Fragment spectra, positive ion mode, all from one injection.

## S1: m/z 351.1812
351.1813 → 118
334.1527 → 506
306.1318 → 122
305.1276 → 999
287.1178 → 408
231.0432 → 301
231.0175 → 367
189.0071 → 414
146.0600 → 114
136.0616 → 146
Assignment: Best ion formula, uncertain: C20H23N4O2+. tR 0.4 min.

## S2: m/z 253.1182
229.9280 → 435
208.9844 → 286
207.1127 → 241 C11H15N2O2+ (CH2O2 lost)
189.0429 → 85
166.0861 → 999 C9H12NO2+ (C3H5NO2 lost)
160.0754 → 79 C10H10NO+ (C2H7NO3 lost)
120.9659 → 102
120.0809 → 877 C8H10N+
113.9639 → 97
60.0448 → 457 C2H6NO+
Assignment: [M+H]+ of C12H16N2O4; probably Ser-phe, NC(CO)C(=O)NC(Cc1ccccc1)C(=O)O or a near isomer. Likely class: Carboxylic acids and derivatives. tR 0.8 min.
Candidates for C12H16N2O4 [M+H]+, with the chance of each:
Ser-phe, NC(CO)C(=O)NC(Cc1ccccc1)C(=O)O: 0.89
not listed: 0.11

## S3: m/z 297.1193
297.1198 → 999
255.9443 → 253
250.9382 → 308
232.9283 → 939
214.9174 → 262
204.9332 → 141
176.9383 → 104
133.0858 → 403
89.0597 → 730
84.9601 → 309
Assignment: By mass alone: 133.0858 C6H13O3+, 89.0597 C4H9O2+. Often a marker: 133.0858 (polyethylene glycol unit), 89.0597 (polyethylene glycol unit); isomers are possible. Formula: undetermined. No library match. tR 2.3 min.

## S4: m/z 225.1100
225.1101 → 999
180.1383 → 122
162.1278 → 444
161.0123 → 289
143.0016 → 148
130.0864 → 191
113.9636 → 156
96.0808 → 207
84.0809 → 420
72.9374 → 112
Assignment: By mass alone: 130.0864 C6H12NO2+, 96.0808 C6H10N+, 84.0809 C5H10N+. Often a marker: 84.0809 (lysine or pipecolate immonium); isomers are possible. Formula: undetermined. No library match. tR 2.7 min.

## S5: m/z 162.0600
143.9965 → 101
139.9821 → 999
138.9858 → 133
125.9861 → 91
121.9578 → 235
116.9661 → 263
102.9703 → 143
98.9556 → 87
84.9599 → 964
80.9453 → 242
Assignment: Formula: undetermined. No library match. tR 2.8 min.

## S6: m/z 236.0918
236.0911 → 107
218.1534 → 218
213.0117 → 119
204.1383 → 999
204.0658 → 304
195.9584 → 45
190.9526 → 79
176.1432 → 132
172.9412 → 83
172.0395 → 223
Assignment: The ion is C12H14NO4+. This ion alone may not settle the call. tR 3.1 min.

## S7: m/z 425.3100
298.0683 → 61
216.9226 → 70
117.0910 → 257 C6H13O2+
92.8610 → 54
87.9094 → 55
81.0695 → 62 C6H9+
59.0876 → 42
59.0496 → 999 C3H7O+
55.9662 → 47
Assignment: [M+H]+ of C21H44O8, probably PPG (7), CC(O)COC(C)COC(C)COC(C)COC(C)COC(C)COC(C)CO. Likely class: Organooxygen compounds. tR 4.3 min.
Candidates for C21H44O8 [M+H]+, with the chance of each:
PPG (7), CC(O)COC(C)COC(C)COC(C)COC(C)COC(C)COC(C)CO: 0.79
not listed: 0.21

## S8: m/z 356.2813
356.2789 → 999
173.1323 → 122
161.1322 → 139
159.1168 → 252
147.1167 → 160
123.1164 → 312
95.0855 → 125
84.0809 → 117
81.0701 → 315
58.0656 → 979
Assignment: By mass alone: 147.1167 C11H15+, 123.1164 C9H15+, 95.0855 C7H11+, 84.0809 C5H10N+, 81.0701 C6H9+, 58.0656 C3H8N+. Formula: undetermined. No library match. tR 4.5 min.

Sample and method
Species: Mus musculus
Mass spectrometer: Q Exactive
Treatment: sleep deprivation
Method: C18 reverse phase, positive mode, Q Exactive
Extract: methanol-water (4:1)
Strain: C57BL/6N
Material: serum
Title: ONR Primary - plasma
MassIVE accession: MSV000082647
